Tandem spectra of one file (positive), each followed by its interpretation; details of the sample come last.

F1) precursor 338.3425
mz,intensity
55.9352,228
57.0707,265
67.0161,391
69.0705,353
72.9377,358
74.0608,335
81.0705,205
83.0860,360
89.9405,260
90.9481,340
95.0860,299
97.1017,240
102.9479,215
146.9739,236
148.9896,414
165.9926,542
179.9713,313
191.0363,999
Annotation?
Low-mass fragments fit 97.1017 C7H13+, 95.0860 C7H11+, 83.0860 C6H11+, 81.0705 C6H9+, 74.0608 C3H8NO+, 69.0705 C5H9+, 57.0707 C4H9+. Elutes at 24.7 min.

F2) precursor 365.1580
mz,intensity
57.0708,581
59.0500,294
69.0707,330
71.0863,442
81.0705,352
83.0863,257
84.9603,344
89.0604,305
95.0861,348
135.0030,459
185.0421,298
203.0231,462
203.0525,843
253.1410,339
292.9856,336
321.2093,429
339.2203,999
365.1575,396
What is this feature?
Low-mass fragments fit 95.0861 C7H11+, 89.0604 C4H9O2+, 83.0863 C6H11+, 81.0705 C6H9+, 71.0863 C5H11+, 69.0707 C5H9+, 59.0500 C3H7O+. Commonly read as 89.0604 (polyethylene glycol unit), though other structures fit. Elutes at 24.7 min.

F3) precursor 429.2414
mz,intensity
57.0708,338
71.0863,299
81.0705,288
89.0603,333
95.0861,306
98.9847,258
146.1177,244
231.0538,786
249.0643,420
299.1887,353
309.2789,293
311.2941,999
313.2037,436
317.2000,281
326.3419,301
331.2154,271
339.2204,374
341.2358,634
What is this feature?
Low-mass fragments fit 95.0861 C7H11+, 89.0603 C4H9O2+, 81.0705 C6H9+, 71.0863 C5H11+. Commonly read as 89.0603 (polyethylene glycol unit), though other structures fit. Elutes at 24.7 min.

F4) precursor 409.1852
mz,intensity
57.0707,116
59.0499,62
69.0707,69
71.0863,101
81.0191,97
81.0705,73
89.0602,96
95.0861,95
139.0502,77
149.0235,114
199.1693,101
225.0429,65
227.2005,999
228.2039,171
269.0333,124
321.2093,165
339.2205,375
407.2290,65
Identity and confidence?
Low-mass fragments fit 139.0502 C6H7N2O2+, 95.0861 C7H11+, 89.0602 C4H9O2+, 81.0705 C6H9+, 71.0863 C5H11+, 69.0707 C5H9+, 59.0499 C3H7O+. Elutes at 24.7 min.

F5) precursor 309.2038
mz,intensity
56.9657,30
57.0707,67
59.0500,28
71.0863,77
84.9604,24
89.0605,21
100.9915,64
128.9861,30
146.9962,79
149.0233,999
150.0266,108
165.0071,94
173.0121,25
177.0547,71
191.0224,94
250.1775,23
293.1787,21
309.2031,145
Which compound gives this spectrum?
Low-mass fragments fit 71.0863 C5H11+, 57.0707 C4H9+. Elutes at 24.7 min.

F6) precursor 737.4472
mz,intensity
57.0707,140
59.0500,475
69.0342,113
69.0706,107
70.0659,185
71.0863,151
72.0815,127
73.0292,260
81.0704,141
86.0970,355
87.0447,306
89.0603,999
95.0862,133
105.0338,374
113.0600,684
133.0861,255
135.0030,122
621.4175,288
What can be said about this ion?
Low-mass fragments fit 113.0600 C6H9O2+, 95.0862 C7H11+, 89.0603 C4H9O2+, 87.0447 C4H7O2+, 86.0970 C5H12N+, 81.0704 C6H9+, 73.0292 C3H5O2+, 72.0815 C4H10N+, 71.0863 C5H11+, 70.0659 C4H8N+, 69.0706 C5H9+, 69.0342 C4H5O+, 59.0500 C3H7O+, 57.0707 C4H9+. Commonly read as 89.0603 (polyethylene glycol unit), 86.0970 (leucine or isoleucine immonium), 70.0659 (proline immonium), though other structures fit. Elutes at 24.7 min.

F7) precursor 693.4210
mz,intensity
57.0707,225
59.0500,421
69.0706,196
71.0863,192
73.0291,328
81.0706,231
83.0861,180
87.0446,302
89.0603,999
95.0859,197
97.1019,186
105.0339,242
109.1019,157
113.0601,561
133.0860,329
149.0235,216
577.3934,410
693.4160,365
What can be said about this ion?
Low-mass fragments fit 113.0601 C6H9O2+, 109.1019 C8H13+, 97.1019 C7H13+, 95.0859 C7H11+, 89.0603 C4H9O2+, 87.0446 C4H7O2+, 83.0861 C6H11+, 81.0706 C6H9+, 73.0291 C3H5O2+, 71.0863 C5H11+, 69.0706 C5H9+, 57.0707 C4H9+. Commonly read as 89.0603 (polyethylene glycol unit), though other structures fit. Elutes at 24.7 min.

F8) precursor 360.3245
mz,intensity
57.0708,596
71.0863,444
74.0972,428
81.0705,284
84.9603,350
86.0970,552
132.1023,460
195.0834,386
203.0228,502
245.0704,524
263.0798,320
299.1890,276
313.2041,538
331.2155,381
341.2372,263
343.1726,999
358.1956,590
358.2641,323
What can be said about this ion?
Low-mass fragments fit 132.1023 C6H14NO2+, 86.0970 C5H12N+, 81.0705 C6H9+, 74.0972 C4H12N+, 71.0863 C5H11+. Commonly read as 86.0970 (leucine or isoleucine immonium), though other structures fit. Elutes at 24.7 min.

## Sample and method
Species: Theonella swinhoei
Acquired on: Q Exactive
Preparation in this study: Sponge extracts analysed by LC-MS on a Q Exactive; extraction phases and collision energy settings varied between runs.
Study: Theonella swinhoei (white chemotype)
